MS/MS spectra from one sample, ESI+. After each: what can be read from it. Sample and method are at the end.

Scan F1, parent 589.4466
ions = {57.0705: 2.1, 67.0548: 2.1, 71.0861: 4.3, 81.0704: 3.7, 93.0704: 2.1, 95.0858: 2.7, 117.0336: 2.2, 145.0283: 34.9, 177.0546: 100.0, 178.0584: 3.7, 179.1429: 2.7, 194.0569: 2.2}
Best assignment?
No confident formula. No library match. Retention 549 s.

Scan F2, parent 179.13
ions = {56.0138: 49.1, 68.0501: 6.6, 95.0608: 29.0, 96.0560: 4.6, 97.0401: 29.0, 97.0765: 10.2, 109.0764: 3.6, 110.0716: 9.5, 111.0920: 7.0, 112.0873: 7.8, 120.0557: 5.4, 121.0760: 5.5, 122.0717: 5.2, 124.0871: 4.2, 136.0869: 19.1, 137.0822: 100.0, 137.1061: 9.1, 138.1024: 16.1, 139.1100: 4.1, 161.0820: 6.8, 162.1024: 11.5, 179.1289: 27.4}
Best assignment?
Low-mass fragments fit 162.1024 C9H12N3+, 138.1024 C7H12N3+, 136.0869 C7H10N3+, 121.0760 C7H9N2+, 120.0557 C6H6N3+, 111.0920 C6H11N2+, 97.0765 C5H9N2+, 95.0608 C5H7N2+, 68.0501 C4H6N+. No confident formula. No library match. Retention 550 s.

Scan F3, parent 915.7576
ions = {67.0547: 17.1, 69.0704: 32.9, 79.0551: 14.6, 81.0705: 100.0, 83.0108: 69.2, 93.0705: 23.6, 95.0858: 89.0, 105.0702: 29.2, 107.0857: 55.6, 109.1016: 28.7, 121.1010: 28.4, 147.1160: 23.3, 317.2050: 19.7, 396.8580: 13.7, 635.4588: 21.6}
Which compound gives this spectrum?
Low-mass fragments fit 109.1016 C8H13+, 107.0857 C8H11+, 105.0702 C8H9+, 95.0858 C7H11+, 93.0705 C7H9+, 81.0705 C6H9+, 79.0551 C6H7+, 69.0704 C5H9+, 67.0547 C5H7+. No confident formula. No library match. Retention 657 s.

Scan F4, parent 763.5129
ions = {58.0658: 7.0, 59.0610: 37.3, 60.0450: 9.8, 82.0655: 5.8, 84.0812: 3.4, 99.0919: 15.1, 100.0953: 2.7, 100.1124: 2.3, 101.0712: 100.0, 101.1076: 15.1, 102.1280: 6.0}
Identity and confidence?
Low-mass fragments fit 102.1280 C6H16N+, 101.1076 C5H13N2+, 101.0712 C4H9N2O+, 99.0919 C5H11N2+, 82.0655 C5H8N+, 60.0450 C2H6NO+, 59.0610 C2H7N2+, 58.0658 C3H8N+. No confident formula. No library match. Retention 596 s.

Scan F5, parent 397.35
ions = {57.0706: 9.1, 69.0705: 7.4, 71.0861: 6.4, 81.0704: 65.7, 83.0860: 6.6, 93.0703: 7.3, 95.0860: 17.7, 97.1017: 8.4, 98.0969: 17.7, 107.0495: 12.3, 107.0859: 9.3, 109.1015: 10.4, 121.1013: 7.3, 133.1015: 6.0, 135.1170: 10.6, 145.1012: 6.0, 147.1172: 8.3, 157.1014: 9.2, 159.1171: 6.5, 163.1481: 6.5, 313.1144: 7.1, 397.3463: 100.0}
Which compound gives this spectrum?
Low-mass fragments fit 163.1481 C12H19+, 159.1171 C12H15+, 157.1014 C12H13+, 145.1012 C11H13+, 109.1015 C8H13+, 107.0859 C8H11+, 98.0969 C6H12N+, 97.1017 C7H13+, 95.0860 C7H11+, 93.0703 C7H9+, 83.0860 C6H11+, 81.0704 C6H9+, 71.0861 C5H11+, 69.0705 C5H9+, 57.0706 C4H9+. No confident formula. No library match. Retention 567 s.

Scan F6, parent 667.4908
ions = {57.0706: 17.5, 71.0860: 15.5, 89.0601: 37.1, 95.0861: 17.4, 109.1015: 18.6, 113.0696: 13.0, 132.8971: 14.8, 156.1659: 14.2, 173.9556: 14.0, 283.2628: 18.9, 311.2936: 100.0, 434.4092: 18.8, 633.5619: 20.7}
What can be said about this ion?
Low-mass fragments fit 109.1015 C8H13+, 95.0861 C7H11+, 89.0601 C4H9O2+, 71.0860 C5H11+, 57.0706 C4H9+. No confident formula. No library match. Retention 660 s.

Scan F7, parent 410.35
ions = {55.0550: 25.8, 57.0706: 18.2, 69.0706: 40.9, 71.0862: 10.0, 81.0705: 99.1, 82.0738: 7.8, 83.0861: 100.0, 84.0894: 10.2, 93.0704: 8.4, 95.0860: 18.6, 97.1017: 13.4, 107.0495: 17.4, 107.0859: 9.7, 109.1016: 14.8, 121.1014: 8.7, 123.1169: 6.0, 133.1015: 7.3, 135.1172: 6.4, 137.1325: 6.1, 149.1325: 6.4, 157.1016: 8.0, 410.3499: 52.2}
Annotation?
Best ion formula, uncertain: C29H45O+. The selected precursor is its M+1 isotope peak. Confidence 0.85. Retention 540 s.

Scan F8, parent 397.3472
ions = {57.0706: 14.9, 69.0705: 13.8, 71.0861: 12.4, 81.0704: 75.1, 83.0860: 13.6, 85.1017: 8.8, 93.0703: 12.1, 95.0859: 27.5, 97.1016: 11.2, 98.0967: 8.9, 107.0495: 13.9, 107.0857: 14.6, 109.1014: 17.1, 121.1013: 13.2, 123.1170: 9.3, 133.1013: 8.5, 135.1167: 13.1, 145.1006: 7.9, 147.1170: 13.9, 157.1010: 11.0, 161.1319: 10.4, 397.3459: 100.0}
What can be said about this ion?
Low-mass fragments fit 157.1010 C12H13+, 145.1006 C11H13+, 109.1014 C8H13+, 107.0857 C8H11+, 98.0967 C6H12N+, 97.1016 C7H13+, 95.0859 C7H11+, 93.0703 C7H9+, 85.1017 C6H13+, 83.0860 C6H11+, 81.0704 C6H9+, 71.0861 C5H11+, 69.0705 C5H9+, 57.0706 C4H9+. No confident formula. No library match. Retention 536 s.

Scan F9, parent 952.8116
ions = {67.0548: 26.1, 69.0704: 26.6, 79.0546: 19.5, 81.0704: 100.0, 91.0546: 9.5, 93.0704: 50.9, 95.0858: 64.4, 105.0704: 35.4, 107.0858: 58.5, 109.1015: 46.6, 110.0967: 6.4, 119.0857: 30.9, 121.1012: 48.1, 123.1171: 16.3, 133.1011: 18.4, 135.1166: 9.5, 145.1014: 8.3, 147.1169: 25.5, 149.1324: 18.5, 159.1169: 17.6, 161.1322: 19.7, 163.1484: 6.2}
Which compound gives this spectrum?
Low-mass fragments fit 163.1484 C12H19+, 161.1322 C12H17+, 159.1169 C12H15+, 145.1014 C11H13+, 119.0857 C9H11+, 110.0967 C7H12N+, 109.1015 C8H13+, 107.0858 C8H11+, 105.0704 C8H9+, 95.0858 C7H11+, 93.0704 C7H9+, 91.0546 C7H7+, 81.0704 C6H9+, 79.0546 C6H7+, 69.0704 C5H9+, 67.0548 C5H7+. No confident formula. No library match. Retention 581 s.

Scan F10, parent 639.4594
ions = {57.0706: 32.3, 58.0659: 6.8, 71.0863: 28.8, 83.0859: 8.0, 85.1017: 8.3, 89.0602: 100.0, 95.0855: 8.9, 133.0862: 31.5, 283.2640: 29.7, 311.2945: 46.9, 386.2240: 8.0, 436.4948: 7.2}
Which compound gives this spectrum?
Low-mass fragments fit 95.0855 C7H11+, 89.0602 C4H9O2+, 85.1017 C6H13+, 83.0859 C6H11+, 71.0863 C5H11+, 58.0659 C3H8N+, 57.0706 C4H9+. No confident formula. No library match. Retention 607 s.

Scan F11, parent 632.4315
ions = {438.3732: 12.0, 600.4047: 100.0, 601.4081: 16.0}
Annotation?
No confident formula. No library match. Retention 545 s.

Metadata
Species: Euphorbiaceae
MS platform: Q-Exactive Plus
Preparation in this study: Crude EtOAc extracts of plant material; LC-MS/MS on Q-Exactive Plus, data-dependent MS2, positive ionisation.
Sample metadata: setting: New Caledonia; method: Q-Exactive Plus, ddMS2, positive mode; extract: ethyl acetate; material: plant crude extract
Project: New Caledonian Euphorbiaceae part2
